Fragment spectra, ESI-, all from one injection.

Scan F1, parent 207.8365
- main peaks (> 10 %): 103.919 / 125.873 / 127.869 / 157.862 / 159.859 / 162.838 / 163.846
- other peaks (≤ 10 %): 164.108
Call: Likely inorganic or metal-containing ion. (p = 0.80). Eluted at 2.1 min. CE 25.

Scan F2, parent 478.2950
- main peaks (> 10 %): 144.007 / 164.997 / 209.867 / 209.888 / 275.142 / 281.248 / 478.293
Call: Tentatively the lipid LPE 18:1 (C23H46NO7P, [M-H]-). A better scan would help confirm this. (p = 0.52). Eluted at 2.1 min. CE 25.
Peak formulas, by exact mass: 144.007: CH7NO5P- | 275.142: C13H24O4P- | 281.248: C18H33O2- | 478.293: precursor

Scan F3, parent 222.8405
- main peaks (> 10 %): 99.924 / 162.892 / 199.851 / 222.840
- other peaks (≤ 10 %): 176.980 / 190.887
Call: Likely inorganic or metal-containing ion. (p = 0.80) The spectrum may be mixed. Eluted at 2.2 min. CE 25.

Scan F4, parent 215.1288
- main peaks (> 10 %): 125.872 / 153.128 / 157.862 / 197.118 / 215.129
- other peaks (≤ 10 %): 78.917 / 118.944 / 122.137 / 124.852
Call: Likely formula C11H20O4 ([M-H]-, ion C11H19O4-). Eluted at 2.1 min. CE 25.

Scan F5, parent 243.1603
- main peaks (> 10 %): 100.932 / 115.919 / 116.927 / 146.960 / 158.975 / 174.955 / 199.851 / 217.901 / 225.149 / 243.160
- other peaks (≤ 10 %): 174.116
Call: Ion formula probably C13H23O4-. Much of the strong signal is not assigned to this ion. The spectrum may be mixed. Eluted at 2.2 min. CE 25.

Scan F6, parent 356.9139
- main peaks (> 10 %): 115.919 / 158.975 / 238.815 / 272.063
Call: Likely inorganic or metal-containing ion. A better scan would help confirm this. (p = 0.78). Eluted at 2.1 min. CE 25.

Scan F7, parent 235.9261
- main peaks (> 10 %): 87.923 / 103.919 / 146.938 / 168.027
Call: Likely inorganic or metal-containing ion. (p = 0.80). Eluted at 2.2 min. CE 25.

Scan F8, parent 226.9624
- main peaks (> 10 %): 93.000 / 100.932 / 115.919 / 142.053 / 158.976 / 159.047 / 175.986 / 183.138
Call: Likely inorganic or metal-containing ion. (p = 0.80) The spectrum may be mixed. Eluted at 2.1 min. CE 25.

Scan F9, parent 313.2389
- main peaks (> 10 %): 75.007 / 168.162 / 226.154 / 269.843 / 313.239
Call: The ion is C18H33O4-. A better scan would help confirm this. Much of the strong signal is not assigned to this ion. Eluted at 2.1 min. CE 25.

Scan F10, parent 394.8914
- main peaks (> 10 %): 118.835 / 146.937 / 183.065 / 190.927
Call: Likely inorganic or metal-containing ion. (p = 0.65). Eluted at 2.2 min. CE 25.

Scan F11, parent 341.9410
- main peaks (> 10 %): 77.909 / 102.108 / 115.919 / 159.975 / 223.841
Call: Likely inorganic or metal-containing ion. (p = 0.80). Eluted at 2.2 min. CE 25.

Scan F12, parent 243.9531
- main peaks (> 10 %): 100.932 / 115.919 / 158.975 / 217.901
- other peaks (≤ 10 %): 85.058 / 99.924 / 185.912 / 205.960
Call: Likely inorganic or metal-containing ion. (p = 0.80). Eluted at 2.1 min. CE 25.

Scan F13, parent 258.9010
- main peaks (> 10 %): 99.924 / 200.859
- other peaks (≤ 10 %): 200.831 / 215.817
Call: Likely inorganic or metal-containing ion. A better scan would help confirm this. (p = 0.78). Eluted at 2.2 min. CE 25.

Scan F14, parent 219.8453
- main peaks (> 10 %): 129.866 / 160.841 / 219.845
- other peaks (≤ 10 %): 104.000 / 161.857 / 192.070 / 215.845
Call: Likely inorganic or metal-containing ion. A better scan would help confirm this. (p = 0.78). Eluted at 2.2 min. CE 25.

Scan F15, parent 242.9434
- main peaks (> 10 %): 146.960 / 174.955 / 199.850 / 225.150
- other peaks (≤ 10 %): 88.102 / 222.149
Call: Likely inorganic or metal-containing ion. A better scan would help confirm this. (p = 0.78) The spectrum may be mixed. Eluted at 2.1 min. CE 25.

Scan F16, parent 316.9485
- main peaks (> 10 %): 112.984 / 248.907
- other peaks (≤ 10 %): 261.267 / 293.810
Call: Likely inorganic or metal-containing ion. (p = 0.65). Eluted at 2.1 min. CE 25.

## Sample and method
Organism: Homo sapiens
Instrument: Thermo Q Exactive Orbitrap
Sample: blank injection
Study design: Targeted lipidomics of RCC4 clear cell renal carcinoma cells comparing STBD1 knockdown with control shRNA cells. The study asks how STBD1 affects lipid composition and lipid droplet metabolism. Runs were acquired in positive and negative ion mode, with pooled QC runs.
Material: renal cancer cells
Extract: methanol-chloroform lipid extraction
Medium: DMEM with 10% fetal bovine serum
Genotype: control shRNA (shNC)
Method: negative ion mode
Strain: RCC4
Title: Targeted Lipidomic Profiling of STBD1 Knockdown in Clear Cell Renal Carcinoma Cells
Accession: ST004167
